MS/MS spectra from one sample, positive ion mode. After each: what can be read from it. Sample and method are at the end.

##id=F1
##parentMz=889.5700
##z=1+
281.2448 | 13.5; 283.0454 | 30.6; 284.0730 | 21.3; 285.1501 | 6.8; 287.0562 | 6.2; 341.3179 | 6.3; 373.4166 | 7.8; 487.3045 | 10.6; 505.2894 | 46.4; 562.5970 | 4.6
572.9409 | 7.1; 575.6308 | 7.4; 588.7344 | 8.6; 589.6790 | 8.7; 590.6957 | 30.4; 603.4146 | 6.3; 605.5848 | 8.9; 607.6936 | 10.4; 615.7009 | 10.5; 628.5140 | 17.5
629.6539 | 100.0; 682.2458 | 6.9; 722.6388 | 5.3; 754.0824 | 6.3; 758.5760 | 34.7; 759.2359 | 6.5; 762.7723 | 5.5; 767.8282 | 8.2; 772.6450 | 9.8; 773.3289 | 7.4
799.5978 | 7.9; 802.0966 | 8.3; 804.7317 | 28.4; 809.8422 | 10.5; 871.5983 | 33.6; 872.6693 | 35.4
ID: Best ion formula, uncertain: C47H84O13P+. What was isolated is the M+2 isotope of that ion. tR 5011 s.

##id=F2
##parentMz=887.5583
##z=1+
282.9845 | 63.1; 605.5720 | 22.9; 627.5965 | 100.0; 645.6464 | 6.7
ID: Tentatively the lipid PI 38:4 (C47H83O13P, [M+H]+). A better scan would help confirm this. tR 5017 s.

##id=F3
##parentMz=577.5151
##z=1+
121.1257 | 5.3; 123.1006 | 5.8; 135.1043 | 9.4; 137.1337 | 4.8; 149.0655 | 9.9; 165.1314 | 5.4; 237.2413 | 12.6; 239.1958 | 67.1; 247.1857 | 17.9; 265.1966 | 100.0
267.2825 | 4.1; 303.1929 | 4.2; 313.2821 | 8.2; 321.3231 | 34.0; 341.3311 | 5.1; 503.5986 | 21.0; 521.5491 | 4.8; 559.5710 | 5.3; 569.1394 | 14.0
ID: Best ion formula, uncertain: C37H69O4+. A better scan would help confirm this. tR 5025 s.

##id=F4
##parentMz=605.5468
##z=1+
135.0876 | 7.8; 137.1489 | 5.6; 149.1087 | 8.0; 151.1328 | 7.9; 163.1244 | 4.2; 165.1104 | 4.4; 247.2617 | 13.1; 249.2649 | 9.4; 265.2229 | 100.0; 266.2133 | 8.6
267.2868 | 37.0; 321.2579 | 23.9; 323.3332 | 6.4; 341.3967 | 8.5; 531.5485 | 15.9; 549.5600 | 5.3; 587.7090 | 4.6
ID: Composition C39H73O4+; not identified further. A better scan would help confirm this. tR 5036 s.

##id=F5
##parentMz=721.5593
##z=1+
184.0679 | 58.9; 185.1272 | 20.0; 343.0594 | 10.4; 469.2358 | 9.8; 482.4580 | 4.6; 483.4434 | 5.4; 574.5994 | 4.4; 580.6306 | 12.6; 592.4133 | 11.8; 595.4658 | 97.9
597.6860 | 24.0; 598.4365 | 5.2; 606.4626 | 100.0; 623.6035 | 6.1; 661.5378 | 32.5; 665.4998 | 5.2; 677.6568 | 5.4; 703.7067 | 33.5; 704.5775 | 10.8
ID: Best ion formula, uncertain: C42H78N2O5P+. A better scan would help confirm this. tR 5037 s.

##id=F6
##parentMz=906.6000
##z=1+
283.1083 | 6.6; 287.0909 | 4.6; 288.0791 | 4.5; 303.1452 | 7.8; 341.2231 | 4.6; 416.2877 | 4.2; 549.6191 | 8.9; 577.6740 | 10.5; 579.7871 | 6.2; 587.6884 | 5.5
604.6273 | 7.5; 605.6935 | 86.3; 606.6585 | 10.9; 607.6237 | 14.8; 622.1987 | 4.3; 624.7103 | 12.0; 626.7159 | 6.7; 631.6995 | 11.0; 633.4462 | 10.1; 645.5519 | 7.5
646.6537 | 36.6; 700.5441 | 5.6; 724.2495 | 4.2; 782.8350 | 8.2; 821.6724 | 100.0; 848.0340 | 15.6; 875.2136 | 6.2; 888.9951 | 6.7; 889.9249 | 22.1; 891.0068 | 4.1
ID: Best ion formula, uncertain: C47H89NO13P+. This ion alone may not settle the call. tR 5042 s.

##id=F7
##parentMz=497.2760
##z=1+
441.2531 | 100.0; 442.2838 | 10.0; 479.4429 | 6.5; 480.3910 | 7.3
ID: Tentatively bis(2,4-ditert-butylphenyl) hydrogen phosphate, CC(C)(C)c1ccc(OP(=O)(O)Oc2ccc(C(C)(C)C)cc2C(C)(C)C)c(C(C)(C)C)c1 (C28H43O4P, [M+Na]+). Class: Organic phosphoric acids and derivatives. This ion alone may not settle the call. tR 5044 s.

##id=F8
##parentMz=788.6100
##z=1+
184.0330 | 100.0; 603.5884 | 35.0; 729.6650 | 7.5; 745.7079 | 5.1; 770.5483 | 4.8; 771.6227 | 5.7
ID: Best ion formula, uncertain: C44H87NO8P+. tR 5048 s.

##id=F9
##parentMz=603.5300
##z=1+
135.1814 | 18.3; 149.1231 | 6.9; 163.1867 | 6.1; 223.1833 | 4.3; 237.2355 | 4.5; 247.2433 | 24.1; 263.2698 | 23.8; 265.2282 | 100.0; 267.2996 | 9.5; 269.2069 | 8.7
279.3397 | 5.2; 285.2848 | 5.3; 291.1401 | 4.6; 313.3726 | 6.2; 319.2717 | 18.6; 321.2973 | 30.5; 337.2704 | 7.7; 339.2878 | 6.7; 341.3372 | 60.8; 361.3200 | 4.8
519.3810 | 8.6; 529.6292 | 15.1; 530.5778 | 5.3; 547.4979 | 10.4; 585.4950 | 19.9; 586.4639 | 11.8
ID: Best ion formula, uncertain: C39H71O4+. A better scan would help confirm this. Much of the strong signal is not assigned to this ion. tR 5050 s.

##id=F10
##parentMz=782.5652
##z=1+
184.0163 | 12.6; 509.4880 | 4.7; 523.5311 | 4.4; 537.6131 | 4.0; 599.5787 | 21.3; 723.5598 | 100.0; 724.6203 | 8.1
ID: Best ion formula, uncertain: C44H81NO8P+. A better scan would help confirm this. tR 5054 s.

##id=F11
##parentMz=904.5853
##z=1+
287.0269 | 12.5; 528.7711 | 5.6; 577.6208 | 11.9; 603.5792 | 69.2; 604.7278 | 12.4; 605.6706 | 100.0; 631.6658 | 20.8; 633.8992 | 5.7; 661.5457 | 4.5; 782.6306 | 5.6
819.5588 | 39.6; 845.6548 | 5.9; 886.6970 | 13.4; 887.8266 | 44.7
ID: Best ion formula, uncertain: C47H87NO13P+. tR 5082 s.

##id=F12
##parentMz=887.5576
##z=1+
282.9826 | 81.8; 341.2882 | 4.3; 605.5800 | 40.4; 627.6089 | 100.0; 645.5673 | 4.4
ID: Best ion formula, uncertain: C47H84O13P+. A better scan would help confirm this. tR 5084 s.

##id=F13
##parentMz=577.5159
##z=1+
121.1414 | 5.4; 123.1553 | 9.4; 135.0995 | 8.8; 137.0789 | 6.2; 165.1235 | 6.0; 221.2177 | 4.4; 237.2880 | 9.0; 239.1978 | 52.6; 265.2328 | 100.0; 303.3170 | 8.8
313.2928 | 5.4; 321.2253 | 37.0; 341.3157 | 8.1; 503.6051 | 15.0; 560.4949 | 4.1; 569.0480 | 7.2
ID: Composition C37H69O4+; not identified further. A better scan would help confirm this. Much of the strong signal is not assigned to this ion. tR 5090 s.

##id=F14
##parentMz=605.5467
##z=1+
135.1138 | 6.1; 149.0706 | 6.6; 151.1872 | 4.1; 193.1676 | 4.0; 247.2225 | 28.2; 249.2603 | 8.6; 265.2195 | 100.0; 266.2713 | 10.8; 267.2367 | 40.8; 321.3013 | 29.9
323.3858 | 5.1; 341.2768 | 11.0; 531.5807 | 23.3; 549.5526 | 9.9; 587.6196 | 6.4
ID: Best ion formula, uncertain: C39H73O4+. Much of the strong signal is not assigned to this ion. tR 5100 s.

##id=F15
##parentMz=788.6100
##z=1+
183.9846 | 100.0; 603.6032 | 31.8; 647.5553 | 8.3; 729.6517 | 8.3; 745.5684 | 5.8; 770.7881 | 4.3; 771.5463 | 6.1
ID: Best ion formula, uncertain: C44H87NO8P+. A better scan would help confirm this. Much of the strong signal is not assigned to this ion. tR 5116 s.

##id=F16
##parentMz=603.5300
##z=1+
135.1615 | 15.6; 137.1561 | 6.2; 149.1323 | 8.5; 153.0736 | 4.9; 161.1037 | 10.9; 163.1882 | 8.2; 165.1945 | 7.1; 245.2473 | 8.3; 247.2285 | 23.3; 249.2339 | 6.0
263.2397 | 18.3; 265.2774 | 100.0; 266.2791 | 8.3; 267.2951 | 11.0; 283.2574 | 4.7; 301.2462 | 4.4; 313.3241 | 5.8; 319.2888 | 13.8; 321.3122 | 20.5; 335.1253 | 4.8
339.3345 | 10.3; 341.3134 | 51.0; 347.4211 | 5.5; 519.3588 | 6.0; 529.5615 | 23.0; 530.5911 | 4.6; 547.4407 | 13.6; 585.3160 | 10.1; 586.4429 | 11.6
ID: Composition C39H71O4+; not identified further. A better scan would help confirm this. tR 5118 s.

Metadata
Organism or sample type: Homo sapiens
Instrument: LTQ Orbitrap Velos
Study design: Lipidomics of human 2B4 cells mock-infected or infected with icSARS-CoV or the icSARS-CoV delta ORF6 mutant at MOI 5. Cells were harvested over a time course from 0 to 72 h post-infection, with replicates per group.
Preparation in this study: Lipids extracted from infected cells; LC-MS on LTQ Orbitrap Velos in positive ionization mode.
This injection: material: cells; method: lipidomics, positive ionization, LTQ Orbitrap Velos; treatment: mock infection; time: 48 h post-infection; dose: MOI 5; strain: 2B4
Data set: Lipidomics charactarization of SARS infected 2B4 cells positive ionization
Keywords: proteomics
